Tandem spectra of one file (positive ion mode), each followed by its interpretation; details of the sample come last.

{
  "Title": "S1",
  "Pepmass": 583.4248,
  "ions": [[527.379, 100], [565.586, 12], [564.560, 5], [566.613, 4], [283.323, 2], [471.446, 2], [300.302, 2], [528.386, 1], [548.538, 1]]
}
Tentative composition C37H60O3P+. A better scan would help confirm this. Elutes at 57.7 min.

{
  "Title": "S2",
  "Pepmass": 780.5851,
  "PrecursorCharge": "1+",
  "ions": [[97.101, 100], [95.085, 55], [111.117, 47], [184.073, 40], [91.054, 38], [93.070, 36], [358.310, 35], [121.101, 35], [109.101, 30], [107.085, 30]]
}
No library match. No confident formula. Fragments with one fitting formula: 121.101 C9H13+, 111.117 C8H15+, 109.101 C8H13+, 107.085 C8H11+, 97.101 C7H13+, 95.085 C7H11+, 93.070 C7H9+, 91.054 C7H7+. Elutes at 58.6 min.

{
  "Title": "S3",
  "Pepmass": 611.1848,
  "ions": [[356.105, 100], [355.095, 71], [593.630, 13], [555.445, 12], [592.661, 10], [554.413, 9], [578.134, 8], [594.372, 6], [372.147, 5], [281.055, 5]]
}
Likely siloxane background ion. A better scan would help confirm this. Elutes at 59.9 min.

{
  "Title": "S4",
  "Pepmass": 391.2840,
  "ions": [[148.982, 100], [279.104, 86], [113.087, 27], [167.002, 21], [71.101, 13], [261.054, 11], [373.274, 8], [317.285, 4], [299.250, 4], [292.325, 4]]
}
Tentative composition C24H39O4+. Some main peaks are unassigned, so the spectrum may be mixed. Elutes at 60.0 min.

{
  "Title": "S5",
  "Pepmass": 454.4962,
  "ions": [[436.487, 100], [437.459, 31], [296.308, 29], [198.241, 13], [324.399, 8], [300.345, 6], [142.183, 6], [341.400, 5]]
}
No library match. Tentative formulas, best first: C30H64NO+ (60% of fragment height). The first would be C30H63NO as [M+H]+. Precursor loses H2O to 436.487. Elutes at 60.1 min.

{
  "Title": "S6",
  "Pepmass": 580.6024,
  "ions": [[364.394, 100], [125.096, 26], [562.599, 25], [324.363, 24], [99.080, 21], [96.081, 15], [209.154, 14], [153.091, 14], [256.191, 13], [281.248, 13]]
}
Tentative composition C38H78NO2+. Elutes at 60.3 min.
Peaks: 96.081 = C6H10N+; 99.080 = C6H11O+; 125.096 = C8H13O+; 281.248 = C18H33O2+; 324.363 = C22H46N+; 364.394 = C25H50N+

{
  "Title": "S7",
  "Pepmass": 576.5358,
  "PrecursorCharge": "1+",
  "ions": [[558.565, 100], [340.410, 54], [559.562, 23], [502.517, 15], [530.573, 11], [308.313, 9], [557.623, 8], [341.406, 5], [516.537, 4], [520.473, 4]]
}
Likely inorganic or metal-containing ion. Elutes at 61.2 min.

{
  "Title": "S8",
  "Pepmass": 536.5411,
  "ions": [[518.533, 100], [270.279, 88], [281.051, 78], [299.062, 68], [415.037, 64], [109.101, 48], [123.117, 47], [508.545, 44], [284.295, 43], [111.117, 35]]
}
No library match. No confident formula. Precursor loses H2O to 518.533. Fragments with one fitting formula: 123.117 C9H15+, 111.117 C8H15+, 109.101 C8H13+. Elutes at 61.6 min.

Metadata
Organism: Homo sapiens
MS platform: LTQ Orbitrap Velos
Material: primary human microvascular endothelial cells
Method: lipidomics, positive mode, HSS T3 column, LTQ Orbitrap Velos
Treatment: icMERS-CoV infection
Time: 36 h
Extract: MPLEx chloroform phase (lipids)
Project: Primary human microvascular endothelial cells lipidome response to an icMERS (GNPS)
Tags: omics, lipidomics, MERS-CoV
